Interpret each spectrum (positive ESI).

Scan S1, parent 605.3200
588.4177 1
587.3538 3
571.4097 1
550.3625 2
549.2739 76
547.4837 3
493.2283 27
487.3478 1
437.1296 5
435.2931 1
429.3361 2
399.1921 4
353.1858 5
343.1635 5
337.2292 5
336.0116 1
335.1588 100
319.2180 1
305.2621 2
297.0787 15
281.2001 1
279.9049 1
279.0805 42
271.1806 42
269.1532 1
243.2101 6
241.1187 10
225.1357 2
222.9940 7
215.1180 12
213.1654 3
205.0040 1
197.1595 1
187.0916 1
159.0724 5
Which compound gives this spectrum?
The ion is C33H51O6P2+. A better scan would help confirm this. It comes off at 28.5 min.

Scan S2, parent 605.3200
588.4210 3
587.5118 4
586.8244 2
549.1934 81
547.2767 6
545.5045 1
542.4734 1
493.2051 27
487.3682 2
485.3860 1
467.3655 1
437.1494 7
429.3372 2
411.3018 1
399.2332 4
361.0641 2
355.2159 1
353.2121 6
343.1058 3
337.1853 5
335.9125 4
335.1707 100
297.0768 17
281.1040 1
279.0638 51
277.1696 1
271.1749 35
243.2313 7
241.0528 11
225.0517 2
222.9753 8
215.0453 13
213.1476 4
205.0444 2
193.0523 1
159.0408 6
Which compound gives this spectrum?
The ion is C33H51O6P2+. A better scan would help confirm this. It comes off at 28.5 min.

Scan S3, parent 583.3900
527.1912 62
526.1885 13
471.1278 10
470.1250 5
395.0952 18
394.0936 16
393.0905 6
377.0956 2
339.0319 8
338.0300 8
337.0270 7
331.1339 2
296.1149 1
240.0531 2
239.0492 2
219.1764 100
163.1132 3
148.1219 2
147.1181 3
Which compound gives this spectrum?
Ion formula probably C33H51N4O5+. This ion alone may not settle the call. It comes off at 28.8 min.

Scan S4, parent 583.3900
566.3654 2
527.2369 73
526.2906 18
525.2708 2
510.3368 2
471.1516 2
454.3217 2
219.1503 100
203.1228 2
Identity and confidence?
[M+NH4]+ of C33H47N3O5; best candidate, uncertain: CC(C)(C)c1cc(Cn2c(=O)[nH]c(=O)n(Cc3cc(C(C)(C)C)c(O)c(C(C)(C)C)c3)c2=O)cc(C(C)(C)C)c1O. This ion alone may not settle the call. It comes off at 28.8 min.
Peak assignments: 219.1503 = C13H19N2O+

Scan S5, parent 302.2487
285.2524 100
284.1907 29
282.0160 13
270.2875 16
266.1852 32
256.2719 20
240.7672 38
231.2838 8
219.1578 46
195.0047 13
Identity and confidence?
Ion formula probably C18H33NNaO+. This ion alone may not settle the call. It comes off at 28.9 min.

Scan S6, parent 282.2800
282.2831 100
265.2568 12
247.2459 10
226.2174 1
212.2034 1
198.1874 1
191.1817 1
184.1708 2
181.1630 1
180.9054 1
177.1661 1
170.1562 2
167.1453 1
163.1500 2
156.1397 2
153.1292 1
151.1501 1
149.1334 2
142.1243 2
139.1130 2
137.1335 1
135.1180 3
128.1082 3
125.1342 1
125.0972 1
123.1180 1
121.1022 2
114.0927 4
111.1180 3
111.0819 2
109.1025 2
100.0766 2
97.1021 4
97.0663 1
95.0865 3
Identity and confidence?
A weak lead: FA 18:1 amide, C18H35NO, [M+H]+. It comes off at 29.0 min.
Peak assignments: 95.0865 = C7H11+ (C11H25NO lost); 97.0663 = C6H9O+ (C12H27N lost); 97.1021 = C7H13+ (C11H23NO lost); 100.0766 = C5H10NO+ (C13H26 lost); 109.1025 = C8H13+ (C10H23NO lost); 111.0819 = C7H11O+ (C11H25N lost); 111.1180 = C8H15+ (C10H21NO lost); 114.0927 = C6H12NO+ (C12H24 lost); 121.1022 = C9H13+ (C9H23NO lost); 123.1180 = C9H15+ (C9H21NO lost); 125.0972 = C8H13O+ (C10H23N lost); 125.1342 = C9H17+ (C9H19NO lost); 128.1082 = C7H14NO+ (C11H22 lost); 135.1180 = C10H15+ (C8H21NO lost); 137.1335 = C10H17+ (C8H19NO lost); 139.1130 = C9H15O+ (C9H21N lost); 142.1243 = C8H16NO+ (C10H20 lost); 149.1334 = C11H17+ (C7H19NO lost); 151.1501 = C11H19+ (C7H17NO lost); 153.1292 = C10H17O+ (C8H19N lost); 156.1397 = C9H18NO+ (C9H18 lost); 167.1453 = C11H19O+ (C7H17N lost); 170.1562 = C10H20NO+ (C8H16 lost); 184.1708 = C11H22NO+ (C7H14 lost); 198.1874 = C12H24NO+ (C6H12 lost); 212.2034 = C13H26NO+ (C5H10 lost); 226.2174 = C14H28NO+ (C4H8 lost); 247.2459 = C18H31+ (H2O + NH3 lost); 265.2568 = C18H33O+ (NH3 lost); 282.2831 = C18H36NO+ (precursor)

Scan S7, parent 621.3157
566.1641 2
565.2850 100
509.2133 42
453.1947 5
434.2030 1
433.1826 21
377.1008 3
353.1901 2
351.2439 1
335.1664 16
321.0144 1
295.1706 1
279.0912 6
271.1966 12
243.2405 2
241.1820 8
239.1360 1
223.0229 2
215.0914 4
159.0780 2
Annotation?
Ion C33H51O7P2+, likely [M+H]+ of C33H50O7P2; structure open. A better scan would help confirm this. It comes off at 29.6 min.
Peak assignments: 241.1820 = C14H25O3+; 565.2850 = C30H47O6P2+ (C3H4O lost)
Possible structures for C33H50O7P2 [M+H]+ (probability): CC(C)(C)c1ccc(OP2OCC3(CO2)COP(=O)(Oc2ccc(C(C)(C)C)cc2C(C)(C)C)OC3)c(C(C)(C)C)c1, p=29%; CC(C)(C)c1ccc(OP2(=O)OCC3(CO2)COP(=O)(c2ccc(C(C)(C)C)cc2C(C)(C)C)OC3)c(C(C)(C)C)c1 (in silico), p=3%; something else, p=68%

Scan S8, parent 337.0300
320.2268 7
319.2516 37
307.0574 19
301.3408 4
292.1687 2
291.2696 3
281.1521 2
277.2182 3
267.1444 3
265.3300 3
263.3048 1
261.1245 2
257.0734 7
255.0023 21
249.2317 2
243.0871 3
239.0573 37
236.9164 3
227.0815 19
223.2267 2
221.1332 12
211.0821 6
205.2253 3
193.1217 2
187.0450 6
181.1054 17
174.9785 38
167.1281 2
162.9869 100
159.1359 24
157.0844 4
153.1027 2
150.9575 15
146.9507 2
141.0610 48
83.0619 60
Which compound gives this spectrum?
Mass differences fit C6H10O5 to 174.9785. Fragments with one fitting formula: 83.0619 C4H7N2+. Candidate ion formulas, none certain: C9H13N4O6S2+ (score 0.08, explains 64%). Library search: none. It comes off at 29.7 min.

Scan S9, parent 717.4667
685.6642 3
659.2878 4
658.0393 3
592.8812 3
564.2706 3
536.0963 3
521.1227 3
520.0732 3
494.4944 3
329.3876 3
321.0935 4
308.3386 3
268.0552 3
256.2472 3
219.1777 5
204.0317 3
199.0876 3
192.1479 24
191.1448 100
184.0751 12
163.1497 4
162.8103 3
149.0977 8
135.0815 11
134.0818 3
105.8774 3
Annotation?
[M+NH4]+ of C42H57N3O6; probably Antioxidant TH-1790, Cc1cc(C(C)(C)C)c(O)c(C)c1Cn1c(=O)n(Cc2c(C)cc(C(C)(C)C)c(O)c2C)c(=O)n(Cc2c(C)cc(C(C)(C)C)c(O)c2C)c1=O or a near isomer. It comes off at 29.9 min.
Peak assignments: 135.0815 = C9H11O+; 149.0977 = C10H13O+; 191.1448 = C13H19O+; 219.1777 = C15H23O+
Possible structures for C42H57N3O6 [M+NH4]+ (probability): Antioxidant TH-1790, Cc1cc(C(C)(C)C)c(O)c(C)c1Cn1c(=O)n(Cc2c(C)cc(C(C)(C)C)c(O)c2C)c(=O)n(Cc2c(C)cc(C(C)(C)C)c(O)c2C)c1=O, p=39%; something else, p=61%

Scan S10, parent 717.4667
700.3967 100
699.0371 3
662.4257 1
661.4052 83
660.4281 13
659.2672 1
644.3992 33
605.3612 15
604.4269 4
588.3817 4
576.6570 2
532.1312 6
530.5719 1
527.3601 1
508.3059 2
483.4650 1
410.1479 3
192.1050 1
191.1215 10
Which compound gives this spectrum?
Ion formula probably C42H61N4O6+. A better scan would help confirm this. It comes off at 29.9 min.
Peak assignments: 191.1215 = C11H15N2O+; 588.3817 = C36H50N3O4+ (C6H11NO2 lost); 605.3612 = C36H49N2O6+ (C6H12N2 lost); 644.3992 = C40H54NO6+ (C2H7N3 lost); 660.4281 = C41H58NO6+ (CH3N3 lost); 661.4052 = C38H53N4O6+ (C4H8 lost)

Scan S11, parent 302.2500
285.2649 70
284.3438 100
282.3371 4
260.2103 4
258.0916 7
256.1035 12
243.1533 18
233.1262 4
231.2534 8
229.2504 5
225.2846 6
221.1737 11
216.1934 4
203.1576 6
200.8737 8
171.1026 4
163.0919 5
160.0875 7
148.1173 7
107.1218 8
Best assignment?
Ion formula probably C18H33NNaO+. This ion alone may not settle the call. It comes off at 30.0 min.

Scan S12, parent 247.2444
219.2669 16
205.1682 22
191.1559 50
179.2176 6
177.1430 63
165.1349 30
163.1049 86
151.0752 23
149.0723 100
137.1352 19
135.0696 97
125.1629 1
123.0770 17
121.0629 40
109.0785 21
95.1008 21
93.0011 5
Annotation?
The ion is C18H31+. A better scan would help confirm this. Some main peaks are unassigned, so the spectrum may be mixed. It comes off at 30.7 min.

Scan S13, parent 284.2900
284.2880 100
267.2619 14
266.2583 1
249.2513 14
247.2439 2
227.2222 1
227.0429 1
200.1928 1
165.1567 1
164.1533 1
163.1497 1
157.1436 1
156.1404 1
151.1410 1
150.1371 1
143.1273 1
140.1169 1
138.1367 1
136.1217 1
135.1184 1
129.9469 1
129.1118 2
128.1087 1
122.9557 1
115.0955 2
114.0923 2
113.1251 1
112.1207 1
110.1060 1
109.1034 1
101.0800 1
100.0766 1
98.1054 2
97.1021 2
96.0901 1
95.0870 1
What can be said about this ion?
Mass differences fit H2O + NH3 to 249.2513. No formula scored well. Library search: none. It comes off at 30.7 min.

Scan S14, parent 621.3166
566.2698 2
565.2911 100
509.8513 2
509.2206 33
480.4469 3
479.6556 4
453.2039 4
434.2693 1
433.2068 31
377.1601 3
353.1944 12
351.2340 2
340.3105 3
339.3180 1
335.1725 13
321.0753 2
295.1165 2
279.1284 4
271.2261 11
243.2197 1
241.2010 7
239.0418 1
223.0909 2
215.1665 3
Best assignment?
Ion C33H51O7P2+, likely [M+H]+ of C33H50O7P2; structure open. A better scan would help confirm this. It comes off at 30.9 min.
Peak assignments: 353.1944 = C19H30O4P+; 433.2068 = C24H35O3P2+ (C9H16O4 lost); 565.2911 = C30H47O6P2+ (C3H4O lost)
Possible structures for C33H50O7P2 [M+H]+ (probability): CC(C)(C)c1ccc(OP2OCC3(CO2)COP(=O)(Oc2ccc(C(C)(C)C)cc2C(C)(C)C)OC3)c(C(C)(C)C)c1, p=29%; CC(C)(C)c1ccc(OP2(=O)OCC3(CO2)COP(=O)(c2ccc(C(C)(C)C)cc2C(C)(C)C)OC3)c(C(C)(C)C)c1 (in silico), p=3%; something else, p=68%

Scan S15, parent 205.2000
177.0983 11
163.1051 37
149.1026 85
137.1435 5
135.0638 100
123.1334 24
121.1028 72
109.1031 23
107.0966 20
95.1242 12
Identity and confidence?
No formula scored well. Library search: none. It comes off at 31.3 min.

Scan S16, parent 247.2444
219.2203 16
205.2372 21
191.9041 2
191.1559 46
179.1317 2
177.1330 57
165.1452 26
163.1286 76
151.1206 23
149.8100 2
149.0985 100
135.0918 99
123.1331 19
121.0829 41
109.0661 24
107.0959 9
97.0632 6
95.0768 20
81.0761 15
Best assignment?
The ion is C18H31+. A better scan would help confirm this. Some main peaks are unassigned, so the spectrum may be mixed. It comes off at 31.8 min.

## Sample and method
Sample origin: Mus musculus
MS platform: LTQ Orbitrap Velos
Preparation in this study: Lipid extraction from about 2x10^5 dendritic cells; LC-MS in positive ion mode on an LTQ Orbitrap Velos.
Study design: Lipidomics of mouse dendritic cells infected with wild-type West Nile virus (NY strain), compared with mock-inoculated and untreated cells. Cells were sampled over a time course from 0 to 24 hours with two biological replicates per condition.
Time: 0 h
Material: dendritic cells
Treatment: untreated
Method: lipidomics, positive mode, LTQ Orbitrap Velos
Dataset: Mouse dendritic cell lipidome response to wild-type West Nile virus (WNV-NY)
